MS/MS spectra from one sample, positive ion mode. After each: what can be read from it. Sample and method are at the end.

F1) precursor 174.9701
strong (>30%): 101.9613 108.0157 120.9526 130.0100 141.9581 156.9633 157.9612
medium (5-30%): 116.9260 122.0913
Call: Reads as inorganic or metal-containing ion. A better scan would help confirm this. Retention 1.0 min.

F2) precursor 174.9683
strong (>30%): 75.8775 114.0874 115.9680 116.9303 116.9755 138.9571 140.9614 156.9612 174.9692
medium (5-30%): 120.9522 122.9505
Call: Reads as inorganic or metal-containing ion. A better scan would help confirm this. Retention 1.7 min.

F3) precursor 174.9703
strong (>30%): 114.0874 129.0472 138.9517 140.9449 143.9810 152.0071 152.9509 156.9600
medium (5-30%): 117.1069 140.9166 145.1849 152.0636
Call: Reads as inorganic or metal-containing ion. A better scan would help confirm this. Retention 1.7 min.

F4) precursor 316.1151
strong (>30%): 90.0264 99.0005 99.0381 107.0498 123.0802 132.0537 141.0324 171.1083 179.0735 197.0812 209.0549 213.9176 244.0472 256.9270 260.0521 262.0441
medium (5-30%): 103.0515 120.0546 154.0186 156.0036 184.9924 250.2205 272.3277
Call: Precursor loses C4H8 to 260.0521. Ion formula probably C19H19NNaS+. Another ion of the same compound would help confirm this. Much of the strong signal is not assigned to this ion. Retention 3.6 min.

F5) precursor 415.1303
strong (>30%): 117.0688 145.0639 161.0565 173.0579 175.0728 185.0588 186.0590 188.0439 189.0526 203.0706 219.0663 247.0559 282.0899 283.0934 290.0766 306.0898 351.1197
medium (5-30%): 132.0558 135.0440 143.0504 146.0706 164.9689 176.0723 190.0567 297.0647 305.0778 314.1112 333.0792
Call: Ion formula probably C22H20F4NaO2+. Another ion of the same compound would help confirm this. Retention 4.3 min.

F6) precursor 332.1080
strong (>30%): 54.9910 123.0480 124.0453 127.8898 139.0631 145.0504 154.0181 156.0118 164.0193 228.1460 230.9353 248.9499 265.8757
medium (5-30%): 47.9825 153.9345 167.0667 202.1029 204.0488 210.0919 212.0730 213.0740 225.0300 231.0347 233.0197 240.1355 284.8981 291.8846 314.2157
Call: Ion formula probably C18H19ClNO3+. A better scan would help confirm this. Much of the strong signal is not assigned to this ion. Retention 5.6 min.

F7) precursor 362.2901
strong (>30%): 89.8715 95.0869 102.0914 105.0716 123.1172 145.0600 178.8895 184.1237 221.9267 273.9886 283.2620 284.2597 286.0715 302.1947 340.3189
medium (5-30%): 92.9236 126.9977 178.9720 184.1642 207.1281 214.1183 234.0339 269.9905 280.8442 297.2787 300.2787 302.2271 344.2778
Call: Precursor loses H2O to 344.2778. Fragments: 344.2778 C19H38NO4+, 284.2597 C17H34NO2+, 283.2620 C18H35O2+, 123.1172 C9H15+, 102.0914 C5H12NO+, 95.0869 C7H11+. Ion formula probably C19H40NO5+. Much of the strong signal is not assigned to this ion. Retention 5.6 min.

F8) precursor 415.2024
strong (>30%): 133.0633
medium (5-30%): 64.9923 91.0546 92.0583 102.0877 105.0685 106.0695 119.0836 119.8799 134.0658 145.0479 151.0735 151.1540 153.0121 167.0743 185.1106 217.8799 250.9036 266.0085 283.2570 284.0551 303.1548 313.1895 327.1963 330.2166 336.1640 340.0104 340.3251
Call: Ion formula probably C26H27N2O3+. A better scan would help confirm this. Retention 5.7 min.

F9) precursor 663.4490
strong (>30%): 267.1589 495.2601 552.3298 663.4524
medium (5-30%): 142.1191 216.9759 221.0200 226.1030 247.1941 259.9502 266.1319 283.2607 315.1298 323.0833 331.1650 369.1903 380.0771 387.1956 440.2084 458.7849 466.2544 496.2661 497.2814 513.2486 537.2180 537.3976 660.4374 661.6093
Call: Ion formula probably C42H64O4P+. A better scan would help confirm this. Much of the strong signal is not assigned to this ion. Retention 6.6 min.

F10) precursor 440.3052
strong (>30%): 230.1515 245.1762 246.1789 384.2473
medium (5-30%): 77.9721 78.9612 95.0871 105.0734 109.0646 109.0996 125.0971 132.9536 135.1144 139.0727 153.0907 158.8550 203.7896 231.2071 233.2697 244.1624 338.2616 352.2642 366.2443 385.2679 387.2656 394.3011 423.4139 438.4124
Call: Precursor loses CH2O2 to 394.3011. Ion formula probably C24H42NO6+. The call may need more than this one scan. Much of the strong signal is not assigned to this ion. Retention 7.3 min.

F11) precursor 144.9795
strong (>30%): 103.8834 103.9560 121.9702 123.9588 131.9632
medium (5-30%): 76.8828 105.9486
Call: Reads as inorganic or metal-containing ion. Retention 7.5 min.

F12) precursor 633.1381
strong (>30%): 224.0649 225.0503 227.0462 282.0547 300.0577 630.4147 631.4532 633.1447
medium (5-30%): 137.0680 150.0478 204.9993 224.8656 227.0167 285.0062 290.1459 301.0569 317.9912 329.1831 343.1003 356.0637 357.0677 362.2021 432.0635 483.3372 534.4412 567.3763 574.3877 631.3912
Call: Ion formula probably C27H30NaO16+. Another ion of the same compound would help confirm this. Retention 7.7 min.

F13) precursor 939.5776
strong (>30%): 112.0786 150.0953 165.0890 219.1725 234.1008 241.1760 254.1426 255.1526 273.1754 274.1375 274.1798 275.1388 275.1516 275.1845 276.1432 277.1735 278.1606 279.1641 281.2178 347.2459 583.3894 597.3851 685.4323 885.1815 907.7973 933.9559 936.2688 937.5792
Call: Ion formula probably C56H86NaO6P2+. Another ion of the same compound would help confirm this. Retention 8.3 min.

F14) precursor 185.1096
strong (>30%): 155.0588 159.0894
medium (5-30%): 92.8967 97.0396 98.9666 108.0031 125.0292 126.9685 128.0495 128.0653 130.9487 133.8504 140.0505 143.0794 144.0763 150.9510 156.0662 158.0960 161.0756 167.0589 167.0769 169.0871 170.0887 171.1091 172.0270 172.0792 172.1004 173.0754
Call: Precursor loses C2H7N to 140.0505. Ion formula probably C12H13N2+. A better scan would help confirm this. Much of the strong signal is not assigned to this ion. Retention 8.5 min.

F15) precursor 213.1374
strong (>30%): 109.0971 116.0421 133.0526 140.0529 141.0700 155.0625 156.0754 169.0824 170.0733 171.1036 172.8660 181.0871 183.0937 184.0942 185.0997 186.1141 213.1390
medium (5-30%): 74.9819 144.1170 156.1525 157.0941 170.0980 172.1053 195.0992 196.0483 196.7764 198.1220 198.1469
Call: Ion formula probably C14H17N2+. A better scan would help confirm this. Much of the strong signal is not assigned to this ion. Retention 8.7 min.

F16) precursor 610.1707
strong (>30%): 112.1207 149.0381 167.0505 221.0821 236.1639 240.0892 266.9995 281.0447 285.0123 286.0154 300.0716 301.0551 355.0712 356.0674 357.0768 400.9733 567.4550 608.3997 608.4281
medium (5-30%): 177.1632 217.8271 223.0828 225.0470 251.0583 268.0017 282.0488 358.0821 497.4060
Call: Reads as siloxane background ion. A better scan would help confirm this. Retention 8.7 min.

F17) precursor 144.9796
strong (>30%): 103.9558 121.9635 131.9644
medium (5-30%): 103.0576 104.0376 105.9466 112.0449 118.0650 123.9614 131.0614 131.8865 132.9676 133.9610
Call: Reads as inorganic or metal-containing ion. A better scan would help confirm this. Retention 9.0 min.

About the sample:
MS platform: maXis
Sample metadata: extract: methanol; run type: standard; dose: 10 µM
Data set: NIH Pharmacologically Active Library
Accession: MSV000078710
